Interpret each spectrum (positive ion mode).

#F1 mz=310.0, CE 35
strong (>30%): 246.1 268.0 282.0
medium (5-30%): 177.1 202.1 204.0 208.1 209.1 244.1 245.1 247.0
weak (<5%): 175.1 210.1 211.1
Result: Reads as inorganic or metal-containing ion. A better scan would help confirm this. Eluted at 3.9 min.

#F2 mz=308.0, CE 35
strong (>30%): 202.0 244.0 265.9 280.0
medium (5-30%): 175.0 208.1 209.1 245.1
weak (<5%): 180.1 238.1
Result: Reads as inorganic or metal-containing ion. Eluted at 3.9 min.

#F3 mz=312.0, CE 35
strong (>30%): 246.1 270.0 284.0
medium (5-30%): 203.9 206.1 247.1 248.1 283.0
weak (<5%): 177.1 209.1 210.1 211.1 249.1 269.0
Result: Reads as inorganic or metal-containing ion. A better scan would help confirm this. Eluted at 3.9 min.

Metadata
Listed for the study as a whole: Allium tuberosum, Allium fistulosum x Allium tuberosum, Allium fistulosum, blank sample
Instrument: LTQ-FT (Thermo Fisher Scientific)
This injection: organism: Allium fistulosum; tissue: leaf; cultivar: Nissatonegi
Study: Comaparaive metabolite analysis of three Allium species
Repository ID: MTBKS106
